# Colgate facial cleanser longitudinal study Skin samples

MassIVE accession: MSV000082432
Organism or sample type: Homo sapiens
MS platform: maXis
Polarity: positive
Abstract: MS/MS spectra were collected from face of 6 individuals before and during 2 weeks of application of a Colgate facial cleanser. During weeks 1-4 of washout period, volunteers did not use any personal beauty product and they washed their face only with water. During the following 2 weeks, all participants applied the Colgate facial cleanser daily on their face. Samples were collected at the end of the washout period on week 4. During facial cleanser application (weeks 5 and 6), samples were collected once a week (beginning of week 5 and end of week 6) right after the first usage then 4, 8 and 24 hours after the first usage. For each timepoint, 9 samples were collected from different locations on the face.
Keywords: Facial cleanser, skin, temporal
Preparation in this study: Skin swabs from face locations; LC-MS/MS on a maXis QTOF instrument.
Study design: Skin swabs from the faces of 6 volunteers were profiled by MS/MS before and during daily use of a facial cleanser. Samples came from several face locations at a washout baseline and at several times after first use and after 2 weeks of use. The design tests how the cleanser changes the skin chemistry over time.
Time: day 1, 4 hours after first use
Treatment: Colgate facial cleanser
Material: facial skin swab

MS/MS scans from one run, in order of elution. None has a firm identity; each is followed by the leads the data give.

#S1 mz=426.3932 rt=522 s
very strong, over 50%: [226.2172 [C14H28NO+]]
strong, 15 to 50%: [227.2218, 244.2272 [C14H30NO2+]]
medium, 4 to 15%: [123.0429 [C7H7O2+], 177.1097, 325.3242, 410.4299, 426.3954 [C26H52NO3+ (precursor)]]
weak, up to 4%: [95.0837, 97.0950, 139.0834, 181.0899, 218.1953, 295.1504, 337.1703, 385.3301, 394.3726, 407.3546]
C26H52NO3+; most likely C26H51NO3 as [M+H]+. No structure assigned. This scan alone may not settle the call. (p = 0.70)

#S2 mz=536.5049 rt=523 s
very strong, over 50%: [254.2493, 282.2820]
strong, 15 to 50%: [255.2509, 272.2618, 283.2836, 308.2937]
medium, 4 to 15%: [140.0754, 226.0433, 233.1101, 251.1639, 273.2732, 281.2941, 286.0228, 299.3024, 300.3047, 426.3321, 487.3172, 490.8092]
Ion formula probably C34H66NO3+. Much of the strong signal is not assigned to this ion.

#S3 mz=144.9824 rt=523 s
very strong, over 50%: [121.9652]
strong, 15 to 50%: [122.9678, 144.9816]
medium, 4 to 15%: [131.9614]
Likely inorganic or metal-containing ion. (p = 0.80)

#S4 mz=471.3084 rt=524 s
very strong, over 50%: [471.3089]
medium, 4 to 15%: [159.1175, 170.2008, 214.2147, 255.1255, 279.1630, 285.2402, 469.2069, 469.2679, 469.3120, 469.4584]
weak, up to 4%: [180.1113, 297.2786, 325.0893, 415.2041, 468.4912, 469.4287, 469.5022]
Ion formula probably C27H44NaO5+. This ion alone may not settle the call.

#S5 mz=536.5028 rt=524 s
very strong, over 50%: [254.2478 [C16H32NO+], 282.2802 [C18H36NO+]]
strong, 15 to 50%: [255.2474, 283.2847, 308.2940 [C20H38NO+]]
medium, 4 to 15%: [96.0855, 97.1023 [C7H13+], 155.0997, 156.0635, 239.1626 [C14H23O3+], 257.1757, 272.2627, 283.1465, 298.3658, 299.3064, 300.2917 [C18H38NO2+], 339.3265 [C22H43O2+], 536.5063 [C34H66NO3+ (precursor)]]
C34H66NO3+; most likely C34H65NO3 as [M+H]+. No structure assigned. (p = 0.75)

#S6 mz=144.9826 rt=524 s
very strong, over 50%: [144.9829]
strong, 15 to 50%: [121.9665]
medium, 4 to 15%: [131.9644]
Ion formula probably C5H2N2NaS+. This scan alone may not settle the call.

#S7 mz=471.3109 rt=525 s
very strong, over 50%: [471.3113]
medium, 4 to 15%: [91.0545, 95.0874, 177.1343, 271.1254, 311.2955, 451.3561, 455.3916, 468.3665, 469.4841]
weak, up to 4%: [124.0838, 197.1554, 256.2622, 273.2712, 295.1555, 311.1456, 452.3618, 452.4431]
Ion formula probably C27H44NaO5+. This ion alone may not settle the call.

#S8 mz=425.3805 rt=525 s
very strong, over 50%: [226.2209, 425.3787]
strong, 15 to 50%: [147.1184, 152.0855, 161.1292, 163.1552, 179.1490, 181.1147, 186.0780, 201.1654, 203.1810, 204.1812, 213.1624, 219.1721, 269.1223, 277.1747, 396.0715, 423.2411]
Ion formula probably C30H49O+. This scan alone may not settle the call. Much of the strong signal is not assigned to this ion.

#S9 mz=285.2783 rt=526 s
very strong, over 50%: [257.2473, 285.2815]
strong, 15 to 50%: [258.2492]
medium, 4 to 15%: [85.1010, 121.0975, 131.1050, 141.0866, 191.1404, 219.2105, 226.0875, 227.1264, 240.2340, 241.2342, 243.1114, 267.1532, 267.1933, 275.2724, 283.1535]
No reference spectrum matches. No confident formula. Neutral losses: C2H4 to 257.2473. Fragments with one fitting formula: 85.1010 C6H13+.

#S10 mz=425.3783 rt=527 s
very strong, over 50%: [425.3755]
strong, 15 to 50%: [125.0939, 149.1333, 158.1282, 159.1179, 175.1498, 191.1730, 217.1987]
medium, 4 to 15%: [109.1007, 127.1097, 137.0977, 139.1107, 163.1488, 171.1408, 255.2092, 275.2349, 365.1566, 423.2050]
Ion formula probably C30H49O+.

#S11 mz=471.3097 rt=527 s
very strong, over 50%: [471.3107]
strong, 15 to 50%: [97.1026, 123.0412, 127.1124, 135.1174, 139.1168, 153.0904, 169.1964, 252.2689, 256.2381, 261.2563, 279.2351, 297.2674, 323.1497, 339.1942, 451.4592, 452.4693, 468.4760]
Ion formula probably C27H44NaO5+. This ion alone may not settle the call.

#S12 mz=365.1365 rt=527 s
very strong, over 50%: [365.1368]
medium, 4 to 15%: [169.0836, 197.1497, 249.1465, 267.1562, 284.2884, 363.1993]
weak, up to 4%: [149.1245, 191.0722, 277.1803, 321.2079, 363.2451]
Ion formula probably C20H22NaO5+. This ion alone may not settle the call.

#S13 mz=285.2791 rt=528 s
very strong, over 50%: [257.2467 [C16H33O2+ loss of C2H4], 285.2774 [C18H37O2+ (precursor)]]
medium, 4 to 15%: [103.0782, 121.1012 [C9H13+], 163.1504, 166.1316, 167.1366, 258.2510, 269.2192, 275.2482]
weak, up to 4%: [109.0993, 112.0840, 196.1372, 219.2043, 225.1553, 243.0975, 247.2432, 283.2917]
[M+H]+ of C18H36O2; a weak lead is ethyl hexadecanoate, CCCCCCCCCCCCCCCC(=O)OCC or something close to it. Class: Fatty Acyls. (p = 0.57).
Possible structures for C18H36O2 [M+H]+ (probability): ethyl hexadecanoate, CCCCCCCCCCCCCCCC(=O)OCC (0.57) | not listed (0.43)

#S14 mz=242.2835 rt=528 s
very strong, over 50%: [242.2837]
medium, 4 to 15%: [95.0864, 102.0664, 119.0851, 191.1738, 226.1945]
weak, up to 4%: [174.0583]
Ion formula probably C16H36N+.

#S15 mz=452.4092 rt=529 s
very strong, over 50%: [226.2172 [C14H28NO+], 244.2256 [C14H30NO2+]]
strong, 15 to 50%: [227.2212]
medium, 4 to 15%: [124.0887, 125.1367, 170.1552, 222.1199, 228.1999, 245.2324, 254.2440, 345.0125, 367.3234, 410.4517, 412.4411, 433.3957, 435.3693, 436.3894, 452.4038 [C28H54NO3+ (precursor)]]
Ion formula probably C28H54NO3+. (p = 0.68)

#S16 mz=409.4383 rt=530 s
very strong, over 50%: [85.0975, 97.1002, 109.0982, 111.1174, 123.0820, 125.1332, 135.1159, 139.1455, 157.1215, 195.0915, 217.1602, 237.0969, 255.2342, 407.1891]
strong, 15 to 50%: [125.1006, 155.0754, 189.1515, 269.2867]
Tentatively the lipid FOH 28:1 (C28H56O, [M+H]+). Much of the strong signal is not assigned to this ion.

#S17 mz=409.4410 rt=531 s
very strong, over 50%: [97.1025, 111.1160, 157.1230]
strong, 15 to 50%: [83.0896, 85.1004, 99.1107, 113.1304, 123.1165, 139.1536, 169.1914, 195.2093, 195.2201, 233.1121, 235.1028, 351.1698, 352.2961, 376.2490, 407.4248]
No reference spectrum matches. No confident formula. Fragments with one fitting formula: 157.1230 C9H17O2+, 123.1165 C9H15+, 111.1160 C8H15+, 85.1004 C6H13+.

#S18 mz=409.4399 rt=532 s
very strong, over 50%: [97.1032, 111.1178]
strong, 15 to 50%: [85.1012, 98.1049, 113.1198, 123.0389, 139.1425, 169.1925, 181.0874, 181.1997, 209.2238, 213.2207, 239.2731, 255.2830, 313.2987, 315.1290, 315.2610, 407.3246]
Ion formula probably C28H57O+. Much of the strong signal is not assigned to this ion.

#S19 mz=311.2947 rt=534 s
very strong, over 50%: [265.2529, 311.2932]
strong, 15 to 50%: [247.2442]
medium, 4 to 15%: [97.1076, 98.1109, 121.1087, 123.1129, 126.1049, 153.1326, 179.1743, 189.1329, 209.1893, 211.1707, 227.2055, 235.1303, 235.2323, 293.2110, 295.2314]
Probably FA 18:1 ethyl ester, C20H38O2, as [M+H]+.

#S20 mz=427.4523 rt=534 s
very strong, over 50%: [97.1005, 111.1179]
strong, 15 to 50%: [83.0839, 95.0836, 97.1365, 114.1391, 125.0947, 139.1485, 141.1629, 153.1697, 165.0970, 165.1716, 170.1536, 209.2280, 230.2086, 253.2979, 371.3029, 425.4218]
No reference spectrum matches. Ranked ion formulas (unconfirmed): C28H59O2+, score 0.31. Fragments with one fitting formula: 141.1629 C10H21+, 139.1485 C10H19+, 111.1179 C8H15+, 97.1005 C7H13+.

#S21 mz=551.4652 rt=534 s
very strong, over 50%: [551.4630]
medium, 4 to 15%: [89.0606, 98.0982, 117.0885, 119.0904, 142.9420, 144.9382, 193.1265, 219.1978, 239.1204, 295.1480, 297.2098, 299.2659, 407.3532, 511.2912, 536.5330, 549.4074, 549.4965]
Ion formula probably C32H64NaO5+. This ion alone may not settle the call.

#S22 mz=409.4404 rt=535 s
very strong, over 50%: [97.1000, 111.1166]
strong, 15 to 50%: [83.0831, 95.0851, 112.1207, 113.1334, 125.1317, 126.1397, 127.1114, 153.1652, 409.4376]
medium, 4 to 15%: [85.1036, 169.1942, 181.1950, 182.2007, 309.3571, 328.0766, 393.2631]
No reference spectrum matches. Ranked ion formulas (unconfirmed): C28H57O+, score 0.71. Top candidate: [M+H]+ of C28H56O. Assuming C28H57O+: peaks explained: 181.1950 C13H25+, 169.1942 C12H25+, 127.1114 C8H15O+, 125.1317 C9H17+, 113.1334 C8H17+, 111.1166 C8H15+, 97.1000 C7H13+, 95.0851 C7H11+.

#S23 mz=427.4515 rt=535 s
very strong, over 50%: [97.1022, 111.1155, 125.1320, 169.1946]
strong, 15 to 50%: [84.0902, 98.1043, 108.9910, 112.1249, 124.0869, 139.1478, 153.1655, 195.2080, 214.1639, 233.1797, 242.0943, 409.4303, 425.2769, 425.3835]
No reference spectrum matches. Ranked ion formulas (unconfirmed): C28H59O2+, score 0.44. Fragments with one fitting formula: 169.1946 C12H25+, 139.1478 C10H19+, 125.1320 C9H17+, 111.1155 C8H15+, 97.1022 C7H13+.

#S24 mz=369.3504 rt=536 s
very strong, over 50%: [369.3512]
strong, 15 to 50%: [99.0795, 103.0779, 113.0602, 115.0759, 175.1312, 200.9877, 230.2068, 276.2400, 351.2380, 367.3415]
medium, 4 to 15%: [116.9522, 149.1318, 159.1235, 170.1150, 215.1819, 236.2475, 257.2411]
Ion formula probably C27H45+. This scan alone may not settle the call. Much of the strong signal is not assigned to this ion.

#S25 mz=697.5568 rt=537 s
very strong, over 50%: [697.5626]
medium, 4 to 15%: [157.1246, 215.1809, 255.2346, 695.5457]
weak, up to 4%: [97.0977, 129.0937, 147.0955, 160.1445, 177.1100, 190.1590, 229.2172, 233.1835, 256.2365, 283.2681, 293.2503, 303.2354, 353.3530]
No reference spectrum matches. No confident formula. Fragments with one fitting formula: 160.1445 C7H18N3O+.
